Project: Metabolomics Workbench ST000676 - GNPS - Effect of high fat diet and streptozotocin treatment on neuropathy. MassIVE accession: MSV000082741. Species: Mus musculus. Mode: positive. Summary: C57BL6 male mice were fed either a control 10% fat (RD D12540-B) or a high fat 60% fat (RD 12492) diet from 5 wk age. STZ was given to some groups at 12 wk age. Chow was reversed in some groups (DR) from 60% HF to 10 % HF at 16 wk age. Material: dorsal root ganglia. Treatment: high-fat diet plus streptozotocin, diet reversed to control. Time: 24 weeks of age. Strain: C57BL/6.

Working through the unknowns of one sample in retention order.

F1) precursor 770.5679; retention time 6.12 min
vs (>50%): 770.568 [C43H81NO8P+ precursor]. m (5-20%): 627.535 [C41H71O4+]; 184.073 [C5H15NO4P+]. w (<5%): 711.447; 711.418; 717.585; 753.544 [C43H78O8P+ (loss of NH3)]; 339.288 [C21H39O3+].
What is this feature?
Best ion formula, uncertain: C43H81NO8P+. A better scan would help confirm this. Confidence 0.75.

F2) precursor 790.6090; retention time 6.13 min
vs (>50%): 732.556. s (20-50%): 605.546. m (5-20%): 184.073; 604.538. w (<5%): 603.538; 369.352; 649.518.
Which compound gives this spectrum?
Best ion formula, uncertain: C47H85NO6P+. This ion alone may not settle the call.

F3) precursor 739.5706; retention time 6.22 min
vs (>50%): 739.574 [C40H81N2NaO6P+ precursor]. s (20-50%): 680.499 [C37H72NNaO6P+ (loss of C3H9N)]. m (5-20%): 556.506. w (<5%): 264.269.
Annotation?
Likely formula C40H81N2O6P ([M+Na]+, ion C40H81N2NaO6P+). Class: Sphingolipids. Confidence 0.87.

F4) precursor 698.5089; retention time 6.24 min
vs (>50%): 698.515 [C39H73NO7P+ precursor]. s (20-50%): 311.258 [C19H35O3+]; 388.261 [C20H39NO4P+]. m (5-20%): 557.493 [C37H65O3+]. w (<5%): 434.273; 680.493; 290.286 [C20H36N+]; 309.244; 390.276; 309.234; 280.271; 434.251; 135.117; 681.471; 696.257; 237.229; 137.136.
Annotation?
A weak lead: PE O-34:4, C39H72NO7P, [M+H]+. Confidence 0.64.

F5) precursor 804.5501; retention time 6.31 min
vs (>50%): 804.554 [C44H80NNaO8P+ precursor]. m (5-20%): 621.489; 745.478 [C41H71NaO8P+ (loss of C3H9N)]. w (<5%): 184.074; 599.505; 746.576; 619.553; 605.547.
Which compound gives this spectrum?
Likely formula C44H80NO8P ([M+Na]+, ion C44H80NNaO8P+). Class: Glycerophospholipids. Confidence 0.73.

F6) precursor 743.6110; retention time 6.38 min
vs (>50%): 743.602 [C42H84N2O6P+ precursor]. s (20-50%): 602.513; 184.072 [C5H15NO4P+]. m (5-20%): 600.502; 601.515. w (<5%): 628.521; 314.277; 725.598 [C42H82N2O5P+ (loss of H2O)]; 726.585; 708.581; 315.277; 313.271; 599.505; 124.999; 572.395; 628.549; 331.298; 708.550.
Best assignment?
Likely the lipid SM 37:2;O2 (C42H83N2O6P, [M+H]+). A better scan would help confirm this. Confidence 0.77.

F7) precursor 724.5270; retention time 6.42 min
vs (>50%): 724.529 [C41H75NO7P+ precursor]. s (20-50%): 337.274 [C21H37O3+]. m (5-20%): 583.508 [C39H67O3+]; 388.261; 339.290 [C21H39O3+]; 386.243 [C20H37NO4P+]. w (<5%): 460.276; 462.304; 290.283; 390.279; 306.282.
What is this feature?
A weak lead: PE O-36:5, C41H74NO7P, [M+H]+. Confidence 0.64.

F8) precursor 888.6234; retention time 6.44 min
vs (>50%): 790.657 [C48H88NO7+ (loss of H2O4S)]; 888.616 [C48H90NO11S+ precursor]. s (20-50%): 808.669 [C48H90NO8+ (loss of SO3)]; 628.603; 828.505. m (5-20%): 741.479 [C40H71NO9S+•]; 262.251 [C18H32N+]; 610.595; 264.267 [C18H34N+]. w (<5%): 806.580; 646.615; 870.616; 806.551; 703.672; 459.215; 546.240; 703.575; 262.056.
What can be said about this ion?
A weak lead: SHexCer 42:3;O2, C48H89NO11S, [M+H]+. Confidence 0.98.

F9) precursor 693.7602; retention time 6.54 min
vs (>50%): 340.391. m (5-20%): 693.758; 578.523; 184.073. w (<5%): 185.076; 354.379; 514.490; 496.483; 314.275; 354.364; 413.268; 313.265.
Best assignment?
Candidate ion formulas, none certain: C46H97N2O+ (score 0.20, explains 41%).

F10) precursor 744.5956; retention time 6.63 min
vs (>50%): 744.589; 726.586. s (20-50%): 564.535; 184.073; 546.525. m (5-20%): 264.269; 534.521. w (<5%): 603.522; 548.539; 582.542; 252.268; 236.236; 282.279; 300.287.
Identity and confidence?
Candidate ion formulas, none certain: C41H83N3O6P+ (score 0.13, explains 100%). Neutral losses: H2O to 726.586, C6H12O6 to 564.535.

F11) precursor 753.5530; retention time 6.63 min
vs (>50%): 694.511 [C40H73NO6P+ (loss of C2H5NO)]; 612.533 [C40H70NO3+]. s (20-50%): 570.538; 570.508; 478.330 [C24H49NO6P+]; 610.533 [C37H73NO3P+]; 694.540 [C40H75N2O5P+•]. m (5-20%): 611.536; 625.425 [C35H62O7P+]; 580.531; 551.519 [C39H67O+]; 591.553; 445.346; 264.273. w (<5%): 613.516.
Identity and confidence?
Best ion formula, uncertain: C42H78N2O7P+. This ion alone may not settle the call. Confidence 0.51.

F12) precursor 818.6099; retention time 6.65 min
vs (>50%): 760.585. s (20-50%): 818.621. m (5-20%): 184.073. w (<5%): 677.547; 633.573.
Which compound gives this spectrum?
Best ion formula, uncertain: C48H85NO7P+. A better scan would help confirm this. Much of the strong signal is not assigned to this ion.

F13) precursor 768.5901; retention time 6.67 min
vs (>50%): 768.583 [C44H83NO7P+ precursor]. s (20-50%): 627.534 [C41H71O4+]. m (5-20%): 184.073 [C5H15NO4P+]. w (<5%): 760.585; 579.535 [C37H71O4+].
Which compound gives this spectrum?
Likely formula C44H82NO7P ([M+H]+, ion C44H83NO7P+). Confidence 0.75.

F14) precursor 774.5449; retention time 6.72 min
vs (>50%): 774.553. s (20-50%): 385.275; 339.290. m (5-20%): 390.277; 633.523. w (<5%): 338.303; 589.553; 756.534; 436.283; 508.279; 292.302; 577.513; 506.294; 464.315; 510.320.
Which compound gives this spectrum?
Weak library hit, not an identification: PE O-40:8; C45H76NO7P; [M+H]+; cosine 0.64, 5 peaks. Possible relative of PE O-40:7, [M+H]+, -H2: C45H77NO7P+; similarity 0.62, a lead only. Neutral losses: C2H8NO4P to 633.523.

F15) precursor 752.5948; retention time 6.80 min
vs (>50%): 611.535; 362.277. s (20-50%): 363.280; 391.279 [C22H40NaO4+]; 361.272; 390.277; 392.283. m (5-20%): 572.543; 734.543; 610.527; 485.284; 486.289. w (<5%): 609.530; 262.251; 590.551; 203.177; 750.148; 388.292.
What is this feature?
A weak lead: HexCer 36:0;O2, C42H83NO8, [M+Na]+. A better scan would help confirm this. Confidence 0.63.

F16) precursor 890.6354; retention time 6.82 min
vs (>50%): 792.674 [C48H90NO7+ (loss of H2O4S)]. s (20-50%): 890.629 [C48H92NO11S+ precursor]; 810.687; 630.619 [C42H80NO2+]. m (5-20%): 264.268 [C18H34N+]; 612.609. w (<5%): 587.541; 830.495; 872.629; 648.630; 808.577; 705.579; 872.595; 614.622; 836.581.
What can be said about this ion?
A weak lead: SHexCer 42:2;O2, C48H91NO11S, [M+H]+. Confidence 0.64.

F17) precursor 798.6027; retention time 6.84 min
vs (>50%): 798.598 [C45H85NO8P+ precursor]. m (5-20%): 184.073 [C5H15NO4P+]; 655.568 [C43H75O4+]; 739.468. w (<5%): 601.517 [C39H69O4+]; 619.528 [C39H71O5+]; 657.577 [C43H77O4+]; 337.275 [C21H37O3+]; 780.627; 339.292 [C24H37N+•]; 755.495; 609.591; 755.515; 781.575 [C45H82O8P+ (loss of NH3)]; 657.548 [C42H73O5+]; 738.466; 788.613; 391.297.
Which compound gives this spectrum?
Best ion formula, uncertain: C45H85NO8P+. Class: Glycerophospholipids. Confidence 0.76.

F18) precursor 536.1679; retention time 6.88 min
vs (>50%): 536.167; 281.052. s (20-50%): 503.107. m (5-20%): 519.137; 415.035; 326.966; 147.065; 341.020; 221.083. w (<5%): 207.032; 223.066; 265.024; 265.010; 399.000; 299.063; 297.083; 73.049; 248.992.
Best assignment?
Likely siloxane background ion. Confidence 0.95.

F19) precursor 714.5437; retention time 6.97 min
vs (>50%): 714.544 [C40H77NO7P+ precursor]. s (20-50%): 339.290 [C21H39O3+]; 376.262. m (5-20%): 573.523 [C38H69O3+]; 325.274 [C20H37O3+]; 390.277. w (<5%): 462.297 [C23H45NO6P+]; 696.534 [C40H75NO6P+ (loss of H2O)]; 278.284; 448.284; 291.269; 551.503; 265.252; 450.297; 292.301; 712.262; 135.117.
Identity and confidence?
Best ion formula, uncertain: C40H77NO7P+.

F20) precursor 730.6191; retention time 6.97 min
vs (>50%): 568.567 [C36H74NO3+]; 550.556 [C36H72NO2+]; 730.620 [C42H84NO8+ precursor]. m (5-20%): 284.294 [C18H38NO+]. w (<5%): 532.544; 266.284; 712.608; 302.305; 340.393.
Which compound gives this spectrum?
Likely the lipid HexCer 36:0;O2 (C42H83NO8, [M+H]+). Confidence 0.81.

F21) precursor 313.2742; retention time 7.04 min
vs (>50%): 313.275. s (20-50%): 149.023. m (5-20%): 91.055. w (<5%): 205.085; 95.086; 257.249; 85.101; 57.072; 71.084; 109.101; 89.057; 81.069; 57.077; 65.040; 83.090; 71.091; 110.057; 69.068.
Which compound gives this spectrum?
Composition C19H37O3+; not identified further. Possibly formed in the source.

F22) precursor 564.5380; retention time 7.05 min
vs (>50%): 546.525 [C36H68NO2+ (loss of H2O)]; 262.253 [C18H32N+]. s (20-50%): 564.537 [C36H70NO3+ precursor]. m (5-20%): 280.261; 528.513 [C36H66NO+ (loss of 2 H2O)]; 547.339. w (<5%): 547.404; 250.254 [C17H32N+]; 529.346; 546.481; 516.514; 264.264; 284.293; 282.274; 120.995; 266.268.
Best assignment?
A weak lead: Cer 36:2;O2, C36H69NO3, [M+H]+. Confidence 0.58.

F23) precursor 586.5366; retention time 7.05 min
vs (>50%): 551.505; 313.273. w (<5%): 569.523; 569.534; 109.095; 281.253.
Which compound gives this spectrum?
Candidate ion formulas, none certain: C35H72NO5+ (score 0.35, explains 80%).

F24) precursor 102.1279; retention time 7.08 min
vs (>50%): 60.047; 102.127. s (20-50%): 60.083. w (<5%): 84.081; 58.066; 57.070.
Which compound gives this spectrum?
Best ion formula, uncertain: C6H16N+.

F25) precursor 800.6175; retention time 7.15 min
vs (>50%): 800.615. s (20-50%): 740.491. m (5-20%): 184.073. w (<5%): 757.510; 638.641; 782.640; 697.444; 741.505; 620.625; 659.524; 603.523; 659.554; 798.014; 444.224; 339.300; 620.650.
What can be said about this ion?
Composition C45H87NO8P+; not identified further.
